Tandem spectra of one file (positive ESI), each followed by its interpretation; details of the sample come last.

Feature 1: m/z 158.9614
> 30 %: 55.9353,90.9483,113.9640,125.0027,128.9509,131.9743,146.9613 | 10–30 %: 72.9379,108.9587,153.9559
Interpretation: Reads as inorganic or metal-containing ion. It comes off at 0.1 min.

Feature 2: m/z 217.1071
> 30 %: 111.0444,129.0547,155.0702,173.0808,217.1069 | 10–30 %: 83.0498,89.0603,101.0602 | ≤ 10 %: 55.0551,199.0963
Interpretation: Tentatively Lactone G (AA-DEG), O=C1CCCCC(=O)OCCOCCO1 or a related isomer (C10H16O5, [M+H]+). It comes off at 0.4 min.
Chance of each structure for C10H16O5 [M+H]+: Lactone G (AA-DEG), O=C1CCCCC(=O)OCCOCCO1 (36%); none of these (64%)
Peak assignments: 55.0551 C4H7+; 83.0498 C5H7O+; 89.0603 C4H9O2+; 101.0602 C5H9O2+; 111.0444 C6H7O2+; 129.0547 C6H9O3+; 155.0702 C8H11O3+; 173.0808 C8H13O4+; 199.0963 C10H15O4+; 217.1069 precursor

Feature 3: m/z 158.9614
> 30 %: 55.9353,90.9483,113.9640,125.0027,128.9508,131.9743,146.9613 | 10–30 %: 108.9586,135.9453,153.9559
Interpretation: Reads as inorganic or metal-containing ion. It comes off at 0.8 min.

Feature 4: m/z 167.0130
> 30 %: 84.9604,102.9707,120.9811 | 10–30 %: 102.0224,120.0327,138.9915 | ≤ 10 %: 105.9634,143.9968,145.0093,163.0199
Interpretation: Reads as inorganic or metal-containing ion. It comes off at 0.9 min.

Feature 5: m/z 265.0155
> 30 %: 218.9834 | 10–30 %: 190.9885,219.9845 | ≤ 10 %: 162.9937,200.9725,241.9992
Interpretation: Reads as inorganic or metal-containing ion. It comes off at 0.9 min.

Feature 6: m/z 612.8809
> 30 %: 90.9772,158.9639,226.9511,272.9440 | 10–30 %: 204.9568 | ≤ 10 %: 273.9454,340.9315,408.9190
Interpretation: Reads as inorganic or metal-containing ion. It comes off at 1.0 min.

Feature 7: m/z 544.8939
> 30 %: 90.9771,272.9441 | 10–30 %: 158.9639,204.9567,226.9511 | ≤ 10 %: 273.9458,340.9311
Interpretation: Reads as inorganic or metal-containing ion. It comes off at 1.0 min.

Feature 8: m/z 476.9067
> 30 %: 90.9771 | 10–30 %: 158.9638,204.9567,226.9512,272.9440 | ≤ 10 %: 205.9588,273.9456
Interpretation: Reads as inorganic or metal-containing ion. It comes off at 1.0 min.

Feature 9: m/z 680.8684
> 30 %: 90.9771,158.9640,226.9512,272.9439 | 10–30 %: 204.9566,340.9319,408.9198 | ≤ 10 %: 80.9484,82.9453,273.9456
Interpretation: Reads as inorganic or metal-containing ion. It comes off at 1.0 min.

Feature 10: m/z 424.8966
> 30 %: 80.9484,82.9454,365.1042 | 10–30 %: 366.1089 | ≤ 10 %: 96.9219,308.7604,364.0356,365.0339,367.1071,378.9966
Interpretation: Reads as inorganic or metal-containing ion. This scan alone may not settle the call. It comes off at 1.0 min.

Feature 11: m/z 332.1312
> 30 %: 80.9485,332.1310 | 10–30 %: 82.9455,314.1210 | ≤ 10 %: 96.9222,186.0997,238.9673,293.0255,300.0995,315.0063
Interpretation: Composition C12H23NNaO8+; not identified further. This ion alone may not settle the call. Much of the strong signal is not assigned to this ion. It comes off at 1.0 min.

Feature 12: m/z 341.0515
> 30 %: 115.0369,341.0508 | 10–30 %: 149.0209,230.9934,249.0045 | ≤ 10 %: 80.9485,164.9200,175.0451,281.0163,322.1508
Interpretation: Tentatively O=S(=O)(O)CC1OC(OCC(O)CO)C(O)C(O)C1O or a related isomer (C9H18O10S, [M+Na]+). Likely class: Glycerolipids. It comes off at 1.1 min.
Chance of each structure for C9H18O10S [M+Na]+: O=S(=O)(O)CC1OC(OCC(O)CO)C(O)C(O)C1O (66%); O=S(=O)(O)CC1OC(OC(CO)CO)C(O)C(O)C1O (13%); none of these (21%)
Peak assignments: 115.0369 C3H8NaO3+; 175.0451 C7H11O3S+; 341.0508 precursor

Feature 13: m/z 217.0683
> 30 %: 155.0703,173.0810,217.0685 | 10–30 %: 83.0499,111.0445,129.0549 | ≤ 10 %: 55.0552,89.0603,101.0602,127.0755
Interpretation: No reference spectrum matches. No formula scored well. Small ions: 89.0603 C4H9O2+, 55.0552 C4H7+. It comes off at 1.1 min.

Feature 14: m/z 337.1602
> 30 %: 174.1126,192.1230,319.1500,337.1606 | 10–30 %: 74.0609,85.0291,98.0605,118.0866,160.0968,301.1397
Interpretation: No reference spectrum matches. Formula candidates: C13H25N2O8+ 0.54. The first would be C13H24N2O8 as [M+H]+. If C13H25N2O8+: peaks explained: 319.1500 C13H23N2O7+, 301.1397 C13H21N2O6+, 192.1230 C8H18NO4+, 174.1126 C8H16NO3+, 160.0968 C7H14NO3+, 118.0866 C5H12NO2+, 98.0605 C5H8NO+, 85.0291 C4H5O2+, 74.0609 C3H8NO+. Neutral losses: H2O to 319.1500, 2 H2O to 301.1397. It comes off at 1.1 min.

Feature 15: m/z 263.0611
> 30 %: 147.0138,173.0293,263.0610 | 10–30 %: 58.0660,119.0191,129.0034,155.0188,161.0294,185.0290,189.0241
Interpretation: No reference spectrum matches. No formula scored well. Small ions: 58.0660 C3H8N+. It comes off at 1.2 min.

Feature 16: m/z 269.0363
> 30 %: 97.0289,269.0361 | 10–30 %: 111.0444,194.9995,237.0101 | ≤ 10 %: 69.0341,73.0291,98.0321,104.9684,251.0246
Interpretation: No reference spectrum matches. Formula candidates: C9H9N4O4S+ 0.15. Neutral losses: CH4O to 237.0101. It comes off at 1.2 min.

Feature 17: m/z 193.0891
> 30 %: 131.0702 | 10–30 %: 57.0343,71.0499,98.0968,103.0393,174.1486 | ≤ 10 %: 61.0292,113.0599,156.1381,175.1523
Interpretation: C8H17O3S+; most likely C8H17O3S as [M]+. No structure assigned. It comes off at 1.2 min.
Peak assignments: 57.0343 C3H5O+; 61.0292 C2H5O2+; 71.0499 C4H7O+; 103.0393 C4H7O3+; 113.0599 C6H9O2+; 131.0702 C6H11O3+

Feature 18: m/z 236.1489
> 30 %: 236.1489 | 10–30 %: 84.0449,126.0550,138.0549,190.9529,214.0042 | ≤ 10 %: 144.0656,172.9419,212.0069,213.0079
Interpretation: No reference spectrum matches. No formula scored well. It comes off at 1.2 min.

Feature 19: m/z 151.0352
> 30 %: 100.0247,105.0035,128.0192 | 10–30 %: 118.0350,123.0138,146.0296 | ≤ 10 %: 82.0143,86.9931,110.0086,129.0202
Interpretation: Probably not a sample metabolite as such: magnesium adduct ion, MgC5H7N2O2+. It comes off at 1.2 min.

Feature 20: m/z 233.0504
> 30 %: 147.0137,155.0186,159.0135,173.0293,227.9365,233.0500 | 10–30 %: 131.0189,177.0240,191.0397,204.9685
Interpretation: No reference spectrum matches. No formula scored well. Neutral losses: C2H2O to 191.0397, C2H4O2 to 173.0293. It comes off at 1.3 min.

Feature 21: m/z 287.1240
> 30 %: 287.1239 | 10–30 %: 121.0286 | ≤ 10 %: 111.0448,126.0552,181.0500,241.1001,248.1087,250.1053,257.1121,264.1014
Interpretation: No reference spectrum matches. Formula candidates: C12H19N2O6+ 0.42. Neutral losses: CH2O to 257.1121. It comes off at 1.3 min.

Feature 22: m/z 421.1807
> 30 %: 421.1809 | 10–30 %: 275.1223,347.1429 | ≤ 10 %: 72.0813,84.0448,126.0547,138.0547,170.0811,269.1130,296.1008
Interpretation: Ion formula probably C17H29N2O10+. It comes off at 1.3 min.
Peak assignments: 72.0813 C4H10N+; 84.0448 C4H6NO+; 126.0547 C6H8NO2+; 138.0547 C7H8NO2+; 170.0811 C8H12NO3+; 269.1130 C12H17N2O5+; 275.1223 C11H19N2O6+; 296.1008 C10H18NO9+; 347.1429 C14H23N2O8+; 421.1809 precursor

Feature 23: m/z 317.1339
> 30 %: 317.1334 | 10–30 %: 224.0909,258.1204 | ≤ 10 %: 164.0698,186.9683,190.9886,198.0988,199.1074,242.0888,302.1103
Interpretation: Ion formula probably C13H21N2O7+. This scan alone may not settle the call. It comes off at 1.3 min.
Peak assignments: 164.0698 C9H10NO2+; 198.0988 C6H16NO6+; 199.1074 C9H15N2O3+; 224.0909 C11H14NO4+; 317.1334 precursor

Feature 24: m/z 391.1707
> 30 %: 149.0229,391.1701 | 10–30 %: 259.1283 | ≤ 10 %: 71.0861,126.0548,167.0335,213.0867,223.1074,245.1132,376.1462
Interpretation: C16H27N2O9+; most likely C16H26N2O9 as [M+H]+. No structure assigned. It comes off at 1.4 min.
Peak assignments: 71.0861 C5H11+; 126.0548 C6H8NO2+; 149.0229 C8H5O3+; 167.0335 C8H7O4+; 213.0867 C9H13N2O4+; 223.1074 C11H15N2O3+; 245.1132 C10H17N2O5+; 259.1283 C11H19N2O5+; 391.1701 precursor

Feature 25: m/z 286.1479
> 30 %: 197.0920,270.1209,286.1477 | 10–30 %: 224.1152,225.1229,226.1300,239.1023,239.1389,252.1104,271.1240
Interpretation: Ion formula probably C13H21N2O5+. What was isolated is the M+1 isotope of that ion. It comes off at 1.4 min.

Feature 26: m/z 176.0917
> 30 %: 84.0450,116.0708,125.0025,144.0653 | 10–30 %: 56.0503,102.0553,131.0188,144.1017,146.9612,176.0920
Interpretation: C7H14NO4+; most likely C7H13NO4 as [M+H]+. No structure assigned. It comes off at 1.5 min.
Peak assignments: 56.0503 C3H6N+; 84.0450 C4H6NO+; 102.0553 C4H8NO2+; 116.0708 C5H10NO2+; 144.0653 C6H10NO3+; 176.0920 precursor

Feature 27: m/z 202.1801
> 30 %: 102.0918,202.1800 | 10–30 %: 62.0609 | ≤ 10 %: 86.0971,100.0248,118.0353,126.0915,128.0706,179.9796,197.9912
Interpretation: Tentatively 4-Hydroxy-1-(2-hydroxyethyl)-2,2,6,6-tetramethylpiperidine, CC1(C)CC(O)CC(C)(C)N1CCO (C11H23NO2, [M+H]+). It comes off at 1.5 min.
Chance of each structure for C11H23NO2 [M+H]+: 4-Hydroxy-1-(2-hydroxyethyl)-2,2,6,6-tetramethylpiperidine, CC1(C)CC(O)CC(C)(C)N1CCO (63%); none of these (37%)
Peak assignments: 62.0609 C2H8NO+; 86.0971 C5H12N+; 102.0918 C5H12NO+; 202.1800 precursor

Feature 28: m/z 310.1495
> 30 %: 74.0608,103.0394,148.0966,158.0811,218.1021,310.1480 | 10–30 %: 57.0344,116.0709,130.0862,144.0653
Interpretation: C12H24NO8+; most likely C12H23NO8 as [M+H]+. No structure assigned. It comes off at 1.6 min.
Chance of each structure for C12H23NO8 [M+H]+: COC1OC(CC2(CO)NCC(O)C2O)C(O)C(O)C1O (7%); COC1OC(CN2CC(O)C(O)C2CO)C(O)C(O)C1O (5%); none of these (88%)
Peak assignments: 57.0344 C3H5O+; 74.0608 C3H8NO+; 103.0394 C4H7O3+; 116.0709 C5H10NO2+; 130.0862 C6H12NO2+; 144.0653 C6H10NO3+; 148.0966 C6H14NO3+; 158.0811 C7H12NO3+; 218.1021 C9H16NO5+; 310.1480 precursor

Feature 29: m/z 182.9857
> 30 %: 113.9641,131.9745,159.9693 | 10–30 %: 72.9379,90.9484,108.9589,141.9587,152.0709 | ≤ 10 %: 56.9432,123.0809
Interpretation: Probably not a sample metabolite as such: iron adduct ion, FeC5H7N2O2+. This scan alone may not settle the call. It comes off at 1.7 min.

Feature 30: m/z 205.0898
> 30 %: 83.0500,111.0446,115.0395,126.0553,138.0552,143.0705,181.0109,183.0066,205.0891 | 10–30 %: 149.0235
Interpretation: Composition C8H14NO5+; not identified further. What was isolated is the M+1 isotope of that ion. It comes off at 1.8 min.

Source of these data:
Listed for the study as a whole: Synechococcus, environmental samples
Mass spectrometer: Q Exactive
Method: Pos mode, MS2
Project: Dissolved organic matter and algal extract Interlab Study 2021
